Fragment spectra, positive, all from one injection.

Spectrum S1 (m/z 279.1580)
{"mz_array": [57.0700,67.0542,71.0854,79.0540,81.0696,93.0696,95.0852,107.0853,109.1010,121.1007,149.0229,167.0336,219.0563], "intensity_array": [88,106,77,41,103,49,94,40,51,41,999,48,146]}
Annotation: Fragment formulas: 149.0229 C8H5O3+, 95.0852 C7H11+, 81.0696 C6H9+, 71.0854 C5H11+, 67.0542 C5H7+, 57.0700 C4H9+. C16H23O4+; most likely C16H22O4 as [M+H]+. No structure assigned. Class: Benzene and substituted derivatives. Eluted at 8 s.
Structure candidates for C16H22O4 [M+H]+, most likely first: 30% Dibutyl phthalate, CCCCOC(=O)c1ccccc1C(=O)OCCCC | 8% Diisobutyl phthalate, CC(C)COC(=O)c1ccccc1C(=O)OCC(C)C | 62% something else

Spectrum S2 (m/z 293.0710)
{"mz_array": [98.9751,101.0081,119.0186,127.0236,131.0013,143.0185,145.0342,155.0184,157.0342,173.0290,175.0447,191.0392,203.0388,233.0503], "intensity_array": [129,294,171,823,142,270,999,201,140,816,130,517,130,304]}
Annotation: Neutral losses: C2H4O2 to 233.0503. Formula: undetermined. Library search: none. Eluted at 19 s.

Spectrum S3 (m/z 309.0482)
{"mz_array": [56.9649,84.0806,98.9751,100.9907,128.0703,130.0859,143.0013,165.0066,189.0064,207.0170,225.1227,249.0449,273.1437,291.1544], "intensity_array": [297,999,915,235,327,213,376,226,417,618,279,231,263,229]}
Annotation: Fragments with one fitting formula: 130.0859 C6H12NO2+, 128.0703 C6H10NO2+, 84.0806 C5H10N+. Possible markers: 84.0806 (lysine or pipecolate immonium). Formula: undetermined. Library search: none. Eluted at 19 s.

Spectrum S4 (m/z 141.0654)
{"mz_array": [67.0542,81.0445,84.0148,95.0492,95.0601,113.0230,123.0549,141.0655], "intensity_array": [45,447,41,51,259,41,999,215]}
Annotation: Neutral losses: H2O to 123.0549, CH2O2 to 95.0601, C2H4O2 to 81.0445. Tentatively imidazole propionate, O=C(O)CCc1c[nH]cn1 (C6H8N2O2, [M+H]+). Class: Azoles. Eluted at 22 s.
Structure candidates for C6H8N2O2 [M+H]+, most likely first: 51% imidazole propionate, O=C(O)CCc1c[nH]cn1 | 5% 2-(1,2-dihydropyrazin-2-yl)acetic acid, O=C(O)CC1C=NC=CN1 | 44% something else

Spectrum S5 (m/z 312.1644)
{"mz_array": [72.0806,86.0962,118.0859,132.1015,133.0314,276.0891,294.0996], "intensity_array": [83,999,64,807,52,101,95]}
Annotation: Neutral losses: C6H12O6 to 132.1015. Best ion formula, uncertain: C12H26NO8+. This ion alone may not settle the call. Eluted at 22 s.

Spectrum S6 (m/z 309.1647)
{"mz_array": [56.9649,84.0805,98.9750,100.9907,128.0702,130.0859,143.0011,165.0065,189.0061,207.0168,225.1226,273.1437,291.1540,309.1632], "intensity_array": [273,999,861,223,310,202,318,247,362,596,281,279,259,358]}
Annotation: Neutral losses: H2O to 291.1540, 2 H2O to 273.1437. Main product ions: 273.1437 C12H21N2O5+, 225.1226 C11H17N2O3+, 128.0702 C6H10NO2+, 84.0805 C5H10N+. Tentatively fructosyl-lysine, NC(CCCCNCC(=O)C(O)C(O)C(O)CO)C(=O)O (C12H24N2O7, [M+H]+). Eluted at 22 s.

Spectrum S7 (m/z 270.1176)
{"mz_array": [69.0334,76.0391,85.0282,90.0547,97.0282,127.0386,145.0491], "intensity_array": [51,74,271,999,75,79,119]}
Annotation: Neutral losses: C6H12O6 to 90.0547. Best ion formula, uncertain: C9H20NO8+. Eluted at 23 s.
Structure candidates, most likely first: 7% O=C(O)CCOCC1OC(O)C(O)C(O)C1O as [M+NH4]+ | 4% OCC1OC(OCCCN(O)O)C(O)C(O)C1O as [M+H]+ | 89% something else

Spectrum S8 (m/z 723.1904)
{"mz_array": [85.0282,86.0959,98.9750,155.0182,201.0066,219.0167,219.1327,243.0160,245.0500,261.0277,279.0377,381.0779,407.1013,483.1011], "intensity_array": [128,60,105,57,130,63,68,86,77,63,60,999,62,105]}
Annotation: Fragments with one fitting formula: 86.0959 C5H12N+, 85.0282 C4H5O2+. Formula: undetermined. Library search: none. Eluted at 24 s.

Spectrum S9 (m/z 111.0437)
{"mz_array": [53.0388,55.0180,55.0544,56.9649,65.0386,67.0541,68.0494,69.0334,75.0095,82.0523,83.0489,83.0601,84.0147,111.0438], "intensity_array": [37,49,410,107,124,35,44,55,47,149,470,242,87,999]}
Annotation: Neutral losses: CO to 83.0489, C2H2O to 69.0334, CH2O2 to 65.0386. Main product ions: 83.0489 C5H7O+, 69.0334 C4H5O+, 65.0386 C5H5+, 55.0544 C4H7+, 55.0180 C3H3O+, 53.0388 C4H5+. C6H7O2+; most likely C6H6O2 as [M+H]+. No structure assigned. Eluted at 25 s.
Structure candidates for C6H6O2 [M+H]+, most likely first: 21% 2-Furanacetaldehyde, O=CCc1ccco1 | 5% Hydroquinone, Oc1ccc(O)cc1 | 4% Resorcinol, Oc1cccc(O)c1 | 3% 2-(furan-3-yl)acetaldehyde, O=CCc1ccoc1 | 67% something else

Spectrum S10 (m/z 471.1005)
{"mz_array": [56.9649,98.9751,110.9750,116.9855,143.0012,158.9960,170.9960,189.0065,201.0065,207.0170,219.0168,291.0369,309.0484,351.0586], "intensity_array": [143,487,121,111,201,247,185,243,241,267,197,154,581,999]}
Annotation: Reads as metal adduct ion. Eluted at 26 s.

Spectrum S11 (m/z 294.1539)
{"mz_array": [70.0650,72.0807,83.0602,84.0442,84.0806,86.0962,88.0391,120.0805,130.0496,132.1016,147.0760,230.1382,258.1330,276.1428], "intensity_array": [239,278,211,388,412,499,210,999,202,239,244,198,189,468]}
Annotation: Neutral losses: H2O to 276.1428, 2 H2O to 258.1330, CH2O2 + H2O to 230.1382, C6H10O5 to 132.1016. C12H24NO7+; most likely C12H23NO7 as [M+H]+. No structure assigned. Class: Carboxylic acids and derivatives. Eluted at 35 s.
Structure candidates for C12H23NO7 [M+H]+, most likely first: 7% CC(C)CC(NC(C=O)C(O)C(O)C(O)CO)C(=O)O | 6% CC(C)CC(NCC(=O)C(O)C(O)C(O)CO)C(=O)O | 87% something else

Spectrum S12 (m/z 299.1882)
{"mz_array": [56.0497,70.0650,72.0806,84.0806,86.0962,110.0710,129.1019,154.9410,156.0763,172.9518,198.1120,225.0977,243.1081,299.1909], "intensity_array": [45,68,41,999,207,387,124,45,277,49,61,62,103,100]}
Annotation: Fragments with one fitting formula: 110.0710 C5H8N3+, 86.0962 C5H12N+, 84.0806 C5H10N+. Possible markers: 110.0710 (histidine immonium), 86.0962 (leucine or isoleucine immonium), 84.0806 (lysine or pipecolate immonium). Formula: undetermined. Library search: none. Eluted at 41 s.

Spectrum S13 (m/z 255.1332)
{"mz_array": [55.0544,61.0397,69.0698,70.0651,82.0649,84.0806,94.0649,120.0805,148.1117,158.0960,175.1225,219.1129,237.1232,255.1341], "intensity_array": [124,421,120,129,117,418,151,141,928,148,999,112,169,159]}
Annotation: Neutral losses: H2O to 237.1232, 2 H2O to 219.1129. Tentatively pyrraline, NC(CCCCn1c(C=O)ccc1CO)C(=O)O (C12H18N2O4, [M+H]+). Class: Carboxylic acids and derivatives. Eluted at 41 s.
Structure candidates for C12H18N2O4 [M+H]+, most likely first: 66% pyrraline, NC(CCCCn1c(C=O)ccc1CO)C(=O)O | 4% NC(CCCCc1cc(CO)[nH]c1C=O)C(=O)O | 30% something else

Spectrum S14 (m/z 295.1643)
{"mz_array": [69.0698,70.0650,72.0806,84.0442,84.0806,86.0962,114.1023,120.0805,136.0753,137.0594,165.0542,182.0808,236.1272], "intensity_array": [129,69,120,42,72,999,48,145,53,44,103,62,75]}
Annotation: Fragments: 120.0805 C8H10N+, 86.0962 C5H12N+, 72.0806 C4H10N+, 69.0698 C5H9+. [M+H]+ of C15H22N2O4; probably H-Leu-Tyr-OH, CC(C)CC(N)C(=O)NC(Cc1ccc(O)cc1)C(=O)O or a near isomer. Eluted at 43 s.
Structure candidates for C15H22N2O4 [M+H]+, most likely first: 27% Ile-Tyr, CCC(C)C(N)C(=O)NC(Cc1ccc(O)cc1)C(=O)O | 11% H-Leu-Tyr-OH, CC(C)CC(N)C(=O)NC(Cc1ccc(O)cc1)C(=O)O | 62% something else

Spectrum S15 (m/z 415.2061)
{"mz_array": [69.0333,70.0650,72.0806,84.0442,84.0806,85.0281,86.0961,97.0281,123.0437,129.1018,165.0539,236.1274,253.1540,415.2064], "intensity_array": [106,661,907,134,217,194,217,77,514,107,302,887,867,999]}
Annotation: Neutral losses: C6H10O5 to 253.1540. Peaks explained: 253.1540 C13H21N2O3+, 236.1274 C13H18NO3+, 72.0806 C4H10N+. C19H31N2O8+; most likely C19H30N2O8 as [M+H]+. No structure assigned. Eluted at 44 s.
Structure candidates for C19H30N2O8 [M+H]+, most likely first: 6% NCCCCNC(=O)CCc1ccc(O)c(OC2OC(CO)C(O)C(O)C2O)c1 (in silico) | 4% NCCCCNC(=O)CCc1ccc(OC2OC(CO)C(O)C(O)C2O)cc1O (in silico) | 90% something else

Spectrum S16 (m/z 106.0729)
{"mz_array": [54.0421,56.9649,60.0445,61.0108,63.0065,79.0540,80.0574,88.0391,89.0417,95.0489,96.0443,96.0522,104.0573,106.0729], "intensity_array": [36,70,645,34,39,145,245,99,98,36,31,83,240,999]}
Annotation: Composition C8H9+; not identified further. What was isolated is the M+1 isotope of that ion. Eluted at 44 s.

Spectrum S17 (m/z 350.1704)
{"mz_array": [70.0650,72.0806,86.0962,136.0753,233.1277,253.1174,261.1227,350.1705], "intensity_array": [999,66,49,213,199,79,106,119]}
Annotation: Fragment formulas: 261.1227 C14H17N2O3+, 253.1174 C12H17N2O4+, 233.1277 C13H17N2O2+, 136.0753 C8H10NO+, 72.0806 C4H10N+, 70.0650 C4H8N+. Tentatively Pro-Tyr-Ala, CC(NC(=O)C(Cc1ccc(O)cc1)NC(=O)C1CCCN1)C(=O)O or a related isomer (C17H23N3O5, [M+H]+). Eluted at 44 s.
Structure candidates for C17H23N3O5 [M+H]+, most likely first: 68% Pro-Tyr-Ala, CC(NC(=O)C(Cc1ccc(O)cc1)NC(=O)C1CCCN1)C(=O)O | 32% something else

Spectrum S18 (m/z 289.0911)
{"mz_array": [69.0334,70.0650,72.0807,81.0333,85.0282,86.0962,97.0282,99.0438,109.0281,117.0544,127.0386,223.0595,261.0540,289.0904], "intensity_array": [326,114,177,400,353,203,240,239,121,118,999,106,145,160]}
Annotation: Neutral losses: C6H10O5 to 127.0386, C6H12O6 to 109.0281. Fragments with one fitting formula: 127.0386 C6H7O3+, 85.0282 C4H5O2+, 81.0333 C5H5O+. Formula: undetermined. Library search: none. Eluted at 45 s.

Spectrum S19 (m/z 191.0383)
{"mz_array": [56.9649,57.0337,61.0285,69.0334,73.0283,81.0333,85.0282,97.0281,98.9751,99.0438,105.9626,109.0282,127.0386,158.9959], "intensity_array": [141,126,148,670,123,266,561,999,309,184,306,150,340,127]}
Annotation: Fragments with one fitting formula: 97.0281 C5H5O2+, 85.0282 C4H5O2+, 69.0334 C4H5O+. Formula: undetermined. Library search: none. Eluted at 47 s.

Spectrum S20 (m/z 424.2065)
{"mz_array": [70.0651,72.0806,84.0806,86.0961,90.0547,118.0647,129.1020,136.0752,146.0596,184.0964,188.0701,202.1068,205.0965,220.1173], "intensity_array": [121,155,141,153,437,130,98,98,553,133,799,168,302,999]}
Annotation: Ranked ion formulas (unconfirmed): C20H30N3O7+, score 0.63. Top candidate: [M+H]+ of C20H29N3O7. If C20H30N3O7+: peaks explained: 220.1173 C9H18NO5+, 188.0701 C11H10NO2+, 146.0596 C9H8NO+. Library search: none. Eluted at 48 s.

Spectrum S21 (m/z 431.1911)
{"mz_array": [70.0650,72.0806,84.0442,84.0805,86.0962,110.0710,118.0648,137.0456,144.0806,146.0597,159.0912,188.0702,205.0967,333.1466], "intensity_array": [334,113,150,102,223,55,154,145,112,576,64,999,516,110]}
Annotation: Fragments with one fitting formula: 118.0648 C8H8N+, 86.0962 C5H12N+, 70.0650 C4H8N+. Possible markers: 86.0962 (leucine or isoleucine immonium), 70.0650 (proline immonium). Ranked ion formulas (unconfirmed): C21H27N4O6+, score 0.58. Top candidate: [M+H]+ of C21H26N4O6. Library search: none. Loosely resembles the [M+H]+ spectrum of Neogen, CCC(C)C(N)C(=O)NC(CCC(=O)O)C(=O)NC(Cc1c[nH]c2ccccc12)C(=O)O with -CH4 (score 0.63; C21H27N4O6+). Eluted at 50 s.

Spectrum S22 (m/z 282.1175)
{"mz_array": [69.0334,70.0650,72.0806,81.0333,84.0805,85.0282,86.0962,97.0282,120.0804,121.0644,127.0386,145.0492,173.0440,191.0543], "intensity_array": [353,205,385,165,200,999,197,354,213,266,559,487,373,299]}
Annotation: Neutral losses: C3H9NO2 to 191.0543. Best ion formula, uncertain: C10H20NO8+. Eluted at 51 s.

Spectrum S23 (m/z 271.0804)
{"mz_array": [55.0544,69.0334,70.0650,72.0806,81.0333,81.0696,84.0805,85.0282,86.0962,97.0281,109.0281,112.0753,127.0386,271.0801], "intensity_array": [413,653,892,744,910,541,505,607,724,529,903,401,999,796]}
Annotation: Neutral losses: C6H10O5 to 109.0281. Fragments with one fitting formula: 127.0386 C6H7O3+, 109.0281 C6H5O2+, 81.0333 C5H5O+. Formula: undetermined. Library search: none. Eluted at 55 s.

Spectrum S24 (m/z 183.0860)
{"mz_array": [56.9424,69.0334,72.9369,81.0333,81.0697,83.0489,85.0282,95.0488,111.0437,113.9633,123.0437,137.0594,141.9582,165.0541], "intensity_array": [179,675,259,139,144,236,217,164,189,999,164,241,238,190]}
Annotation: Fragment formulas: 83.0489 C5H7O+, 69.0334 C4H5O+. [M+H]+ of C6H14O6; probably Mannitol, OCC(O)C(O)C(O)C(O)CO or a near isomer. Some main peaks are unassigned, so the spectrum may be mixed. Eluted at 55 s.

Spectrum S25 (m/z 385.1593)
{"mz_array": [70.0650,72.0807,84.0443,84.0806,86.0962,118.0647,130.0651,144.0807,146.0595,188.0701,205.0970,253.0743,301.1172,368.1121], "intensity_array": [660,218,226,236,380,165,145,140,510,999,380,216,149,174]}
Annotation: Neutral losses: C6H12O6 to 205.0970. Best ion formula, uncertain: C17H25N2O8+. Eluted at 60 s.
Structure candidates for C17H24N2O8 [M+H]+, most likely first: 15% O=C(O)C(Cc1c[nH]c2ccccc12)NC(O)C(O)C(O)C(O)C(O)CO | 7% NC(Cc1c[nH]c2ccccc12)C(=O)OC(O)C(O)C(O)C(O)C(O)CO | 78% something else

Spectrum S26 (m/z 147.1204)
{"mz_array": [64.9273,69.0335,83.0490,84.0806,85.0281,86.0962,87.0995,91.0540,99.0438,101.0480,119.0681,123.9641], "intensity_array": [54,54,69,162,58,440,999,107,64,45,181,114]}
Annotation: Neutral losses: C2H4O2 to 87.0995. Composition C7H16NO2+; not identified further. What was isolated is the M+1 isotope of that ion. Eluted at 61 s.

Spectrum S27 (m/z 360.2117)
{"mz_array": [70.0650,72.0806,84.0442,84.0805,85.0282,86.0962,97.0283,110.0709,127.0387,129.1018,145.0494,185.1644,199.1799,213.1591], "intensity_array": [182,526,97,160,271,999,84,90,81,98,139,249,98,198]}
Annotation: C16H30N3O6+; most likely C16H29N3O6 as [M+H]+. No structure assigned. Class: Polypeptides. A better scan would help confirm this. Eluted at 64 s.
Structure candidates for C16H29N3O6 [M+H]+, most likely first: 39% Ile-Val-Glu, CCC(C)C(N)C(=O)NC(C(=O)NC(CCC(=O)O)C(=O)O)C(C)C | 5% Leu-Val-Glu, CC(C)CC(N)C(=O)NC(C(=O)NC(CCC(=O)O)C(=O)O)C(C)C | 3% Val-Ile-Glu, CCC(C)C(NC(=O)C(N)C(C)C)C(=O)NC(CCC(=O)O)C(=O)O | 53% something else

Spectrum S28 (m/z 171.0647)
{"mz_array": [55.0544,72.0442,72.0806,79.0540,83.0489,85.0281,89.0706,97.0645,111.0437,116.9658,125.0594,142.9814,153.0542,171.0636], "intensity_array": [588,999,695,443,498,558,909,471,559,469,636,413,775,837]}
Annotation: Neutral losses: H2O to 153.0542, CH2O2 to 125.0594, C2H4O2 to 111.0437, C2H2O3 to 97.0645. Fragments with one fitting formula: 153.0542 C8H9O3+, 125.0594 C7H9O2+, 89.0706 C3H9N2O+. Formula: undetermined. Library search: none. Eluted at 64 s.

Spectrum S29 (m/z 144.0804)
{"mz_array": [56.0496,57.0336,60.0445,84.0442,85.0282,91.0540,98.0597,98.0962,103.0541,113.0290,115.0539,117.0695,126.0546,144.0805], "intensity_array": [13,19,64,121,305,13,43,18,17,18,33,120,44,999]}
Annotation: Neutral losses: HCN to 117.0695. Peaks explained: 117.0695 C9H9+, 115.0539 C9H7+, 103.0541 C8H7+. Best ion formula, uncertain: C10H10N+. Eluted at 66 s.

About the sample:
Species: Mus musculus
Acquired on: Q Exactive
Study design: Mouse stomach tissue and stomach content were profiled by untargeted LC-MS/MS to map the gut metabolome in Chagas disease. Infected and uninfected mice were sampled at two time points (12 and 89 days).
Material: stomach tissue
Method: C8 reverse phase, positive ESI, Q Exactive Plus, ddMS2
Study: Mice GIMap Stomach Positive
